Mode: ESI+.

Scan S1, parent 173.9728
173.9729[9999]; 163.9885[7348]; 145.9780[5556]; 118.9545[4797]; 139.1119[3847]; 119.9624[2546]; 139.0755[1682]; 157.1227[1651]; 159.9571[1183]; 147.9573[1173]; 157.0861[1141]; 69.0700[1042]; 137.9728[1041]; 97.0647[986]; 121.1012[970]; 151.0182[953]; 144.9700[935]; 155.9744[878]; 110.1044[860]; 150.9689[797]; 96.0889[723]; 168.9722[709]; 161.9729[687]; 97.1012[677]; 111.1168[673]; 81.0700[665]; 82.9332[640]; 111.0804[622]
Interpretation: Likely iron adduct ion: FeC4H5N3Na+. Observed at 2216 s.

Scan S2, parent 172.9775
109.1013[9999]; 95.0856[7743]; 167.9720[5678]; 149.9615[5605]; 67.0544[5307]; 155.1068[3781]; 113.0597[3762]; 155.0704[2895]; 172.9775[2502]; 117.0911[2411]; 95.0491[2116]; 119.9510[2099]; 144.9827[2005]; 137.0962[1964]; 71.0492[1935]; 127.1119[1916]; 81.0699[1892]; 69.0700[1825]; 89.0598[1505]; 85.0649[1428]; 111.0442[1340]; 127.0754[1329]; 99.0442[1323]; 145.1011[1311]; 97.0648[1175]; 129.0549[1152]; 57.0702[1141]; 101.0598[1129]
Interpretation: Precursor loses CO to 144.9827. No formula scored well. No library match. Observed at 2220 s.

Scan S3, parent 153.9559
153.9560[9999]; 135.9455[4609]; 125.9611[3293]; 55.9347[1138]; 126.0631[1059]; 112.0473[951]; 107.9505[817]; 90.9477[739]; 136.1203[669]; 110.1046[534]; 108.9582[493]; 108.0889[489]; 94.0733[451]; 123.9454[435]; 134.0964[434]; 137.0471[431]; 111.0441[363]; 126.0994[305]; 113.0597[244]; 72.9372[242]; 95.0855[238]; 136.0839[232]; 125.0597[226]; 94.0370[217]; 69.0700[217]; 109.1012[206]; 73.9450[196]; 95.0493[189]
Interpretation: Likely iron adduct ion: FeCH6O5+. Observed at 2218 s.

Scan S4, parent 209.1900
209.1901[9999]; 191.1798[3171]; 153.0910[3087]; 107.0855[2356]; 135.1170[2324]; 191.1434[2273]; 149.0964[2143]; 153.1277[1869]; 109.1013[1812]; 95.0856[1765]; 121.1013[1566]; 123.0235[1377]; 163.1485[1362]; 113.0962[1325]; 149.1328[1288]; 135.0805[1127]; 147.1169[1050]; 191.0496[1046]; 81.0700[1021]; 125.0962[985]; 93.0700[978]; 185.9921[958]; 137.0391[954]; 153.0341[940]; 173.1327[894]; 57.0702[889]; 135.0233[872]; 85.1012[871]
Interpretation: Likely formula C14H24O ([M+H]+, ion C14H25O+). Observed at 2212 s.
Peaks:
- 209.1901 C14H25O+ precursor
- 191.1798 C14H23+ loss of H2O
- 163.1485 C12H19+ loss of C2H6O
- 153.1277 C10H17O+ loss of C4H8
- 149.1328 C11H17+ loss of C3H8O
- 147.1169 C11H15+ loss of C3H10O
- 135.1170 C10H15+ loss of C4H10O
- 125.0962 C8H13O+ loss of C6H12
- 121.1013 C9H13+ loss of C5H12O
- 113.0962 C7H13O+ loss of C7H12
- 109.1013 C8H13+
- 107.0855 C8H11+
- 95.0856 C7H11+
- 93.0700 C7H9+
- 85.1012 C6H13+
- 81.0700 C6H9+
- 57.0702 C4H9+

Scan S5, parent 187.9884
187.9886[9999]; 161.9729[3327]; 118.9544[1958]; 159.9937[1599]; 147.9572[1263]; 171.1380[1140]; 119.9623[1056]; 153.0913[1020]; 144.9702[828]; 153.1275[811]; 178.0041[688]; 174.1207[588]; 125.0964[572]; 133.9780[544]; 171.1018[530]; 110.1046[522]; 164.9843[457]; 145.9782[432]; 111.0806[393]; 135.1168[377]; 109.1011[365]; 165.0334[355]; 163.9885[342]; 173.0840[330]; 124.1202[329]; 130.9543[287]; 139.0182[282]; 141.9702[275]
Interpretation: Precursor loses CO to 159.9937, C2H2O to 145.9782. No formula scored well. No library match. Observed at 2217 s.

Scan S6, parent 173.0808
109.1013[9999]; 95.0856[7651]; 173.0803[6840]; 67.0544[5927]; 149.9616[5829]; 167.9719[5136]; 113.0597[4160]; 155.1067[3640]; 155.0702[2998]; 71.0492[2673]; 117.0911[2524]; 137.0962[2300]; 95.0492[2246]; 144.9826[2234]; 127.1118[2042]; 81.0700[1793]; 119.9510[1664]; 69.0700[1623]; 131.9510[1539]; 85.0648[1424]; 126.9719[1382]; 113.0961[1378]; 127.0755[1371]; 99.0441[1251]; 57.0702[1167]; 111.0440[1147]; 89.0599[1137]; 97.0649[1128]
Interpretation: Likely formula C8H12O4 ([M+H]+, ion C8H13O4+). Observed at 2212 s.
Peaks:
- 173.0803 C8H13O4+ precursor
- 155.0702 C8H11O3+ loss of H2O
- 127.0755 C7H11O2+ loss of CH2O2
- 117.0911 C6H13O2+ loss of C2O2
- 113.0597 C6H9O2+ loss of C2H4O2
- 111.0440 C6H7O2+ loss of C2H6O2
- 99.0441 C5H7O2+ loss of C3H6O2
- 97.0649 C6H9O+ loss of C2H4O3
- 95.0856 C7H11+ loss of CH2O4
- 95.0492 C6H7O+ loss of C2H6O3
- 89.0599 C4H9O2+ loss of C4H4O2
- 85.0648 C5H9O+ loss of C3H4O3
- 81.0700 C6H9+ loss of C2H4O4
- 71.0492 C4H7O+
- 69.0700 C5H9+
- 67.0544 C5H7+
- 57.0702 C4H9+

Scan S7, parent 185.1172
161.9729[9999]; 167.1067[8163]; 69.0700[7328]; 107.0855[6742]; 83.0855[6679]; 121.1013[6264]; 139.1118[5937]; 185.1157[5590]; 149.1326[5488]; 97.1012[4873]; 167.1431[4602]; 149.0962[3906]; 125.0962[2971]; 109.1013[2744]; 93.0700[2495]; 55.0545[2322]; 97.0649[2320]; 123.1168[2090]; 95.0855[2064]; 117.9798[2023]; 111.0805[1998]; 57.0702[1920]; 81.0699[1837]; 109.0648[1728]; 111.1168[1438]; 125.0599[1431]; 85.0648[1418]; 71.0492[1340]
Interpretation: Precursor loses H2O to 167.1067, 2 H2O to 149.0962, CH2O2 to 139.1118, CH2O2 + H2O to 121.1013. Small ions: 167.1067 C10H15O2+, 139.1118 C9H15O+, 125.0962 C8H13O+, 125.0599 C7H9O2+, 123.1168 C9H15+, 121.1013 C9H13+, 111.1168 C8H15+, 111.0805 C7H11O+, 109.1013 C8H13+, 109.0648 C7H9O+, 107.0855 C8H11+, 97.1012 C7H13+, 97.0649 C6H9O+, 95.0855 C7H11+, 93.0700 C7H9+, 85.0648 C5H9O+, 83.0855 C6H11+, 81.0699 C6H9+, 71.0492 C4H7O+, 69.0700 C5H9+, 57.0702 C4H9+, 55.0545 C4H7+. No formula scored well. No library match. Observed at 2221 s.

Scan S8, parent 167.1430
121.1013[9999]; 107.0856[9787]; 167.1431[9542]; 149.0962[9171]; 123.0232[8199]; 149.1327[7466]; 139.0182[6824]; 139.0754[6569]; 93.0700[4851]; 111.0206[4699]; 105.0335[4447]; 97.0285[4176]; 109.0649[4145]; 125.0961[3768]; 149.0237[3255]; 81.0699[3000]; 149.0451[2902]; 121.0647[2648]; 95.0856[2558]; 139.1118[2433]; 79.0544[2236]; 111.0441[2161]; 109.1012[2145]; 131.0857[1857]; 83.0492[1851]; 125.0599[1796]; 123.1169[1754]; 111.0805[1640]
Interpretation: Composition C11H19O+; not identified further. Observed at 2222 s.

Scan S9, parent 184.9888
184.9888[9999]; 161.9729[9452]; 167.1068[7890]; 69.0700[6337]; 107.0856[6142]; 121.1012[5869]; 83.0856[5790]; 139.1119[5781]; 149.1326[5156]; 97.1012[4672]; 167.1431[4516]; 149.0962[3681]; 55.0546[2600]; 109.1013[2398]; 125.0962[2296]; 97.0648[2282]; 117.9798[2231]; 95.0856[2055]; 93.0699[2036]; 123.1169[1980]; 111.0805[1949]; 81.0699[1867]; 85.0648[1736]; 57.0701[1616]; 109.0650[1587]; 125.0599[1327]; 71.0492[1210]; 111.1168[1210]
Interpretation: No formula scored well. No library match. Observed at 2217 s.

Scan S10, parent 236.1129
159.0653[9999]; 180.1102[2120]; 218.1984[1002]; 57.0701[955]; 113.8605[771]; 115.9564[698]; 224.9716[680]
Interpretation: Tentatively triacetin, CC(=O)OCC(COC(C)=O)OC(C)=O or a related isomer (C9H14O6, [M+NH4]+). Observed at 2217 s.
Peaks:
- 159.0653 C7H11O4+ loss of C2H7NO2
- 57.0701 C4H9+
Candidates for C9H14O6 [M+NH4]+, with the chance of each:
- 44% triacetin, CC(=O)OCC(COC(C)=O)OC(C)=O
- 8% 1,1-diacetyloxypropan-2-yl acetate, CC(=O)OC(C)C(OC(C)=O)OC(C)=O
- 48% other

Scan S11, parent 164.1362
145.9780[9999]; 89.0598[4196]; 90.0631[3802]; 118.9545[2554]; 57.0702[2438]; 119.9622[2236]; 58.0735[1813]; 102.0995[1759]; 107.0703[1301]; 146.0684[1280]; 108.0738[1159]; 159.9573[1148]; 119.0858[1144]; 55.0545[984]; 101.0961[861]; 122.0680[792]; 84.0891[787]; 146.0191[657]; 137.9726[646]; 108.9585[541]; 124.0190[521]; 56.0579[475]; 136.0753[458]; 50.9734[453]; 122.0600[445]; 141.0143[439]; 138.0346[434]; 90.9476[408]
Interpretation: Precursor loses C4H8 to 108.0738. No formula scored well. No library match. Observed at 2215 s.

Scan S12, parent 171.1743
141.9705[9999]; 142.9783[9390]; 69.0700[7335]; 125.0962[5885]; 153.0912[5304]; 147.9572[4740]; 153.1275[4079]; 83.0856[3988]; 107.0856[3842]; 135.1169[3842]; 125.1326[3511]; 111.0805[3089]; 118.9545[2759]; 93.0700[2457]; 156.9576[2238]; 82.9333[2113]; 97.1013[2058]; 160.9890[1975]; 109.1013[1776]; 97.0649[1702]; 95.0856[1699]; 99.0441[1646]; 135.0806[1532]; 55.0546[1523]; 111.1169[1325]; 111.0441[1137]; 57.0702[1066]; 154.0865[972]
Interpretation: Likely formula C11H22O ([M+H]+, ion C11H23O+). Much of the strong signal is not assigned to this ion. Observed at 2216 s.

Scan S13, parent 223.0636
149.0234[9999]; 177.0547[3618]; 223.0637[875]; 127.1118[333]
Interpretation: Likely calcium adduct ion: CaC10H15O3+. Observed at 2221 s.

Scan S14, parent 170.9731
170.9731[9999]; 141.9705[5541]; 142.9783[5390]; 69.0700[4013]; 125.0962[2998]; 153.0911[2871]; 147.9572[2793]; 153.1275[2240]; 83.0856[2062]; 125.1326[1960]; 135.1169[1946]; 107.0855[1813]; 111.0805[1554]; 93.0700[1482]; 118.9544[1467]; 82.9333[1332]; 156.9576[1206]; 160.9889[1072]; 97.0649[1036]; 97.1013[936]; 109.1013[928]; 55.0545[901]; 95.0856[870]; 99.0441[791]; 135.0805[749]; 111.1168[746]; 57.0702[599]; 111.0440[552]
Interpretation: Precursor loses CO to 142.9783. No formula scored well. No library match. Observed at 2218 s.

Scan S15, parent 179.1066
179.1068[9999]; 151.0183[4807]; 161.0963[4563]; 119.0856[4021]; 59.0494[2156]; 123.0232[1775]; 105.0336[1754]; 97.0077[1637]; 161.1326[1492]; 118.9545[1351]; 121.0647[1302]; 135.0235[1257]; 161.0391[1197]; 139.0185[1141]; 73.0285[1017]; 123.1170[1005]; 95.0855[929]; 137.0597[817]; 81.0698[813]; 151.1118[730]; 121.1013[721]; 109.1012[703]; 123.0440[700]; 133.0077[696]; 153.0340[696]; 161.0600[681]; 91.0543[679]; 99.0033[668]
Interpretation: Likely formula C11H14O2 ([M+H]+, ion C11H15O2+). Observed at 2218 s.
Peaks:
- 179.1068 C11H15O2+ precursor
- 161.0963 C11H13O+ loss of H2O
- 151.1118 C10H15O+ loss of CO
- 137.0597 C8H9O2+ loss of C3H6
- 123.1170 C9H15+ loss of C2O2
- 123.0440 C7H7O2+ loss of C4H8
- 121.1013 C9H13+ loss of C2H2O2
- 121.0647 C8H9O+ loss of C3H6O
- 119.0856 C9H11+ loss of C2H4O2
- 109.1012 C8H13+ loss of C3H2O2
- 105.0336 C7H5O+ loss of C4H10O
- 95.0855 C7H11+ loss of C4H4O2
- 91.0543 C7H7+ loss of C4H8O2
- 81.0698 C6H9+ loss of C5H6O2
- 73.0285 C3H5O2+
- 59.0494 C3H7O+

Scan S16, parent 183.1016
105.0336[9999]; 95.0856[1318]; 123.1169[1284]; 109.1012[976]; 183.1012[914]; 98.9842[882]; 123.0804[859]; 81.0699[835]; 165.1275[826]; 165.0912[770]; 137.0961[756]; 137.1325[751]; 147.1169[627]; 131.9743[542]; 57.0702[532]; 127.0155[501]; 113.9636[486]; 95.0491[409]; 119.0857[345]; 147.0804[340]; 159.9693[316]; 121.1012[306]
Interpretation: Likely formula C10H14O3 ([M+H]+, ion C10H15O3+). Observed at 2215 s.
Peaks:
- 183.1012 C10H15O3+ precursor
- 165.0912 C10H13O2+ loss of H2O
- 137.0961 C9H13O+ loss of CH2O2
- 123.0804 C8H11O+ loss of C2H4O2
- 109.1012 C8H13+ loss of C2H2O3
- 105.0336 C7H5O+ loss of C3H10O2
- 95.0856 C7H11+ loss of C3H4O3
- 95.0491 C6H7O+ loss of C4H8O2
- 81.0699 C6H9+
- 57.0702 C4H9+

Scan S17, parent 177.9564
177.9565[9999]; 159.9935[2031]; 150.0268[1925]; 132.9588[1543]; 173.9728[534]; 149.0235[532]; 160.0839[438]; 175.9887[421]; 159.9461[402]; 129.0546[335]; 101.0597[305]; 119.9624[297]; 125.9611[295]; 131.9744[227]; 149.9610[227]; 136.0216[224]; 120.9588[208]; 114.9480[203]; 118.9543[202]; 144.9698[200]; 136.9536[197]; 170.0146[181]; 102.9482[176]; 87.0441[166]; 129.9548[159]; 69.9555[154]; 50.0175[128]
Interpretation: Likely iron adduct ion: FeC3H6O5+. Observed at 2219 s.

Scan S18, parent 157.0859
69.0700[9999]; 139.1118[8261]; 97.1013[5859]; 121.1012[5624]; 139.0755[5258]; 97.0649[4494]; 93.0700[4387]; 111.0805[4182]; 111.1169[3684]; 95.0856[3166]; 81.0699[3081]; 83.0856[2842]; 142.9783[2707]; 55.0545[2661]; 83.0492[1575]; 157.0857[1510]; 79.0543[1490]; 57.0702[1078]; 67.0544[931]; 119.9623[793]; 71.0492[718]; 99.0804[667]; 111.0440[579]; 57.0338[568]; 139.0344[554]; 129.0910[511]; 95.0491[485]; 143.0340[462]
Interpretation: Likely formula C8H12O3 ([M+H]+, ion C8H13O3+). Observed at 2213 s.
Peaks:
- 157.0857 C8H13O3+ precursor
- 139.0755 C8H11O2+ loss of H2O
- 129.0910 C7H13O2+ loss of CO
- 111.0805 C7H11O+ loss of CH2O2
- 111.0440 C6H7O2+ loss of C2H6O
- 99.0804 C6H11O+ loss of C2H2O2
- 97.0649 C6H9O+ loss of C2H4O2
- 95.0856 C7H11+ loss of CH2O3
- 95.0491 C6H7O+ loss of C2H6O2
- 93.0700 C7H9+ loss of CH2O2 + H2O
- 83.0856 C6H11+ loss of C2H2O3
- 83.0492 C5H7O+ loss of C3H6O2
- 81.0699 C6H9+ loss of C2H4O3
- 79.0543 C6H7+ loss of C2H6O3
- 71.0492 C4H7O+ loss of C4H6O2
- 69.0700 C5H9+ loss of C3H4O3
- 67.0544 C5H7+ loss of C3H6O3
- 57.0702 C4H9+
- 57.0338 C3H5O+
- 55.0545 C4H7+

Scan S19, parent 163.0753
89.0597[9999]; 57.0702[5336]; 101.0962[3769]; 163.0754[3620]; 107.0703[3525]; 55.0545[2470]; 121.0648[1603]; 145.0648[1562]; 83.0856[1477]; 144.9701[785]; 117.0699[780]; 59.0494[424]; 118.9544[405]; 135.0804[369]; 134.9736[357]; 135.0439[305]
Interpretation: Composition C10H11O2+; not identified further. Observed at 2213 s.

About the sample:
Listed for the study as a whole: Synechococcus, environmental samples
Instrument: Q Exactive HF
Study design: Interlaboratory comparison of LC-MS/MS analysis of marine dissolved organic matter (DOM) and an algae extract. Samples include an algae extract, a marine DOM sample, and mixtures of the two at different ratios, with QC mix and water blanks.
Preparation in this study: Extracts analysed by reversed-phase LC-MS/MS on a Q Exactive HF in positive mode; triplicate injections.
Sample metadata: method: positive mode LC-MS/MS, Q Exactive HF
Project: DOM Interlab-LCMS 2021 - Lab24
